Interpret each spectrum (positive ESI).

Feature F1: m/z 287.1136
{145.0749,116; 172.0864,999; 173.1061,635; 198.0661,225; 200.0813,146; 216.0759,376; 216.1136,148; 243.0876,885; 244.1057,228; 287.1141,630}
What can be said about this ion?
Likely 10-(2-hydroxyethyl)-7,8-dimethylbenzo[g]pteridine-2,4-dione, Cc1cc2nc3c(=O)[nH]c(=O)nc-3n(CCO)c2cc1C (C14H14N4O3, [M+H]+). Likely class: Pteridines and derivatives. Elutes at 178 s.
Assigned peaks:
- 145.0749 C9H9N2+
- 172.0864 C10H10N3+
- 173.1061 C11H13N2+
- 198.0661 C11H8N3O+ loss of C3H7NO2
- 200.0813 C11H10N3O+ loss of C3H5NO2
- 216.0759 C11H10N3O2+ loss of C3H5NO
- 216.1136 C12H14N3O+ loss of C2HNO2
- 243.0876 C12H11N4O2+ loss of C2H4O
- 244.1057 C13H14N3O2+ loss of HNCO
- 287.1141 C14H15N4O3+ precursor
Candidates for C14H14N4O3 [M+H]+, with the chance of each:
- 10-(2-hydroxyethyl)-7,8-dimethylbenzo[g]pteridine-2,4-dione, Cc1cc2nc3c(=O)[nH]c(=O)nc-3n(CCO)c2cc1C: 0.77
- something else: 0.23

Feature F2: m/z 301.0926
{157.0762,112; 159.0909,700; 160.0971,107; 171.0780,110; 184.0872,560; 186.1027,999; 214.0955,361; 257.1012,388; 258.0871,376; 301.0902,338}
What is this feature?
Tentatively 2-(7,8-dimethyl-2,4-dioxobenzo[g]pteridin-10-yl)acetic acid, Cc1cc2nc3c(=O)[nH]c(=O)nc-3n(CC(=O)O)c2cc1C (C14H12N4O4, [M+H]+). Likely class: Pteridines and derivatives. Elutes at 163 s.
Assigned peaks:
- 157.0762 C10H9N2+
- 159.0909 C10H11N2+
- 171.0780 C10H9N3+•
- 184.0872 C11H10N3+
- 186.1027 C11H12N3+
- 214.0955 C12H12N3O+ loss of C2HNO3
- 257.1012 C13H13N4O2+ loss of CO2
- 258.0871 C13H12N3O3+ loss of HNCO
- 301.0902 C14H13N4O4+ precursor
Candidates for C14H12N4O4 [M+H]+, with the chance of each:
- 2-(7,8-dimethyl-2,4-dioxobenzo[g]pteridin-10-yl)acetic acid, Cc1cc2nc3c(=O)[nH]c(=O)nc-3n(CC(=O)O)c2cc1C: 0.63
- something else: 0.37

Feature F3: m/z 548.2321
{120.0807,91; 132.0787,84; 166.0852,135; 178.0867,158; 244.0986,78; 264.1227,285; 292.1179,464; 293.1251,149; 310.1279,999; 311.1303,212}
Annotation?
Ion formula probably C24H38NO13+. Elutes at 58 s.
Assigned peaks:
- 120.0807 C8H10N+
- 166.0852 C9H12NO2+
- 178.0867 C10H12NO2+
- 264.1227 C14H18NO4+
- 292.1179 C15H18NO5+
- 293.1251 C15H19NO5+•
- 310.1279 C15H20NO6+

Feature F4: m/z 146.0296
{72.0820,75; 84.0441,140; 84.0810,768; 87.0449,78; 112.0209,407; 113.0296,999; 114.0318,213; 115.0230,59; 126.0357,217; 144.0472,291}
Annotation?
Formula: undetermined. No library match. Elutes at 13 s.

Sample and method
Species: Homo sapiens
Instrument: impact
This injection: treatment: surgery (ileocolonic resection or colectomy); material: feces; clinical group: Crohn's disease
Study: SEED Grants - IBD Fecal
Tags: GNPS, IBD, Fecal, Metabolomics
